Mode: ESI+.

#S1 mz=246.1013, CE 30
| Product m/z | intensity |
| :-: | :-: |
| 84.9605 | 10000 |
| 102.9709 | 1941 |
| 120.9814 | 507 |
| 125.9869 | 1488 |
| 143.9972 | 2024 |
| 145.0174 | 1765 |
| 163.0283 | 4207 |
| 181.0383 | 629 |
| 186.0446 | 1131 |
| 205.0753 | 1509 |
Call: Likely calcium adduct ion: CaC9H20NO4+. Confidence 0.85. It comes off at 46.7 min.

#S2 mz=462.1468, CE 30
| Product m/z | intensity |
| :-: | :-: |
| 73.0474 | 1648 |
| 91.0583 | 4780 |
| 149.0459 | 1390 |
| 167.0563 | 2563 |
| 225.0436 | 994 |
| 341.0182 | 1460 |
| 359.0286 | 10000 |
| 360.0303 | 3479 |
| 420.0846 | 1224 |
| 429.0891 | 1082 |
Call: Reads as siloxane background ion. Confidence 0.95. It comes off at 46.6 min.

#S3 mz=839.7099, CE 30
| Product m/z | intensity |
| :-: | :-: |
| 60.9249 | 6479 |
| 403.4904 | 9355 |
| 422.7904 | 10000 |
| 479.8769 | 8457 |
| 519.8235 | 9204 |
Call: Ion formula C52H96NaO6+; adduct and structure open. Another ion of the same compound would help confirm this. Much of the strong signal is not assigned to this ion. It comes off at 46.6 min.

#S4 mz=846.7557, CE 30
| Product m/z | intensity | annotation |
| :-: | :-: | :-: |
| 81.0705 | 5981 | C6H9+ |
| 83.0865 | 5747 | C6H11+ |
| 95.0864 | 6333 | C7H11+ |
| 109.1020 | 6445 | C8H13+ |
| 121.1016 | 10000 | C9H13+ |
| 135.1167 | 5474 | C10H15+ |
| 154.8645 | 4456 |  |
| 287.1631 | 4404 |  |
| 413.2418 | 4641 |  |
| 547.4648 | 7173 |  |
Call: Tentative composition C53H100NO6+. It comes off at 46.7 min.

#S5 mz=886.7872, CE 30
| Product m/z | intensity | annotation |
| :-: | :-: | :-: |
| 67.0549 | 4827 | C5H7+ |
| 69.0707 | 5088 | C5H9+ |
| 81.0706 | 8784 | C6H9+ |
| 95.0862 | 10000 | C7H11+ |
| 109.1020 | 5635 | C8H13+ |
| 121.1015 | 4971 | C9H13+ |
| 135.1173 | 5508 | C10H15+ |
| 249.2232 | 4800 |  |
| 573.6928 | 4834 |  |
| 587.5042 | 9839 | C38H67O4+ |
Call: Tentative composition C56H104NO6+. It comes off at 46.5 min.

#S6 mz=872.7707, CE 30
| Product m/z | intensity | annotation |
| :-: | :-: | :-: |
| 67.0549 | 6973 | C5H7+ |
| 69.0705 | 5503 | C5H9+ |
| 81.0706 | 6621 | C6H9+ |
| 95.0860 | 10000 | C7H11+ |
| 107.0867 | 5439 | C8H11+ |
| 109.1019 | 6230 | C8H13+ |
| 121.1016 | 8481 | C9H13+ |
| 577.5185 | 7700 |  |
| 639.7044 | 5142 |  |
| 672.7849 | 4556 |  |
Call: Tentative composition C55H102NO6+. Confidence 0.88. It comes off at 46.6 min.

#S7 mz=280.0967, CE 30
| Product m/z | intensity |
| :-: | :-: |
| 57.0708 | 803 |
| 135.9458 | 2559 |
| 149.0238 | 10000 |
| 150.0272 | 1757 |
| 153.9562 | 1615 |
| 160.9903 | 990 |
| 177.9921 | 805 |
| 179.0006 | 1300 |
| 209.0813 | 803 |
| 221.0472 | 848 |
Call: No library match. Candidate ion formulas, none certain: C17H14NO3+ 0.46. It comes off at 46.7 min.

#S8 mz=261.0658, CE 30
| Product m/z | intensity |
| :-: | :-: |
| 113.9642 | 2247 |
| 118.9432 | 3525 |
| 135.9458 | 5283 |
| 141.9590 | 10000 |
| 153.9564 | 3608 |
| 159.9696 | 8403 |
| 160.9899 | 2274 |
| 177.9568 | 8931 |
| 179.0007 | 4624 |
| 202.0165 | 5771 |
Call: Likely iron adduct ion: FeC9H19NO4+. Confidence 0.83. It comes off at 46.8 min.

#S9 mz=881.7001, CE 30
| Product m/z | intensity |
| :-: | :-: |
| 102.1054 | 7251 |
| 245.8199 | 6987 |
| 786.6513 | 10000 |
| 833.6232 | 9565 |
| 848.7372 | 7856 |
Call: Ion formula C54H98KO6+; adduct and structure open. Another ion of the same compound would help confirm this. Much of the strong signal is not assigned to this ion. It comes off at 46.7 min.

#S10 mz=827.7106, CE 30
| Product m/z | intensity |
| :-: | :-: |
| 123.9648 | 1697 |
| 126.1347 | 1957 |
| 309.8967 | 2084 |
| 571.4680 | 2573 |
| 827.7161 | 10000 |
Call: Ion formula C51H96NaO6+; adduct and structure open. Another ion of the same compound would help confirm this. It comes off at 46.7 min.

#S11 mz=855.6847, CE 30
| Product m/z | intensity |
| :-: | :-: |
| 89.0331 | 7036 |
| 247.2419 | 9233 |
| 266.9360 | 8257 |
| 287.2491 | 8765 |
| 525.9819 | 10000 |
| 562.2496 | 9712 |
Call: Ion formula C52H96KO6+; adduct and structure open. Another ion of the same compound would help confirm this. Much of the strong signal is not assigned to this ion. It comes off at 46.5 min.

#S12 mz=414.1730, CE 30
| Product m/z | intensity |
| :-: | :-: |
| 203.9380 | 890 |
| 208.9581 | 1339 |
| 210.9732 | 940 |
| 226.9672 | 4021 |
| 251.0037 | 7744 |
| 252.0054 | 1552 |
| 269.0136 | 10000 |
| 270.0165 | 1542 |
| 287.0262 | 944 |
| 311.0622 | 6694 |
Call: Likely iron adduct ion: FeC16H38O6S+. Confidence 0.77. It comes off at 46.5 min.

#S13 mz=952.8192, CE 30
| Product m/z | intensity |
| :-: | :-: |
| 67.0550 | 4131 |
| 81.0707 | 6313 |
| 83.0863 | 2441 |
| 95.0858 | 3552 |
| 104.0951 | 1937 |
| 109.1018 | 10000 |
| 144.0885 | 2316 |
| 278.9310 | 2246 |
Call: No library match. Formula: undetermined. It comes off at 46.6 min.

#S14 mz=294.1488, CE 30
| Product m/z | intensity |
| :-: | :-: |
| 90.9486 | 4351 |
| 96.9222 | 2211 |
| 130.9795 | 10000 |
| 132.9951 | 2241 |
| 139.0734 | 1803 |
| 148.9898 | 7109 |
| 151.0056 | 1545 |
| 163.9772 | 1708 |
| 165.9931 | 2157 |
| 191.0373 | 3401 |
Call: Likely iron adduct ion: FeC12H30O4+. Confidence 0.83. It comes off at 46.5 min.

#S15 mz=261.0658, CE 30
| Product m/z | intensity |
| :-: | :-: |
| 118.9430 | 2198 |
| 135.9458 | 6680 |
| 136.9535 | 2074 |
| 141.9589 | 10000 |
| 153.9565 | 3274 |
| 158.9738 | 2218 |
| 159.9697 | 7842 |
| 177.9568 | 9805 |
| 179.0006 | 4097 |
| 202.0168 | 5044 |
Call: Likely iron adduct ion: FeC9H19NO4+. Confidence 0.83. It comes off at 46.5 min.

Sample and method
Source given for the study: Reticulitermes speratus
MS platform: Q Exactive
Sample: organism: Reticulitermes speratus; sex: female; tissue: Secondary queen midgut content; isolate: SQMC_MT552
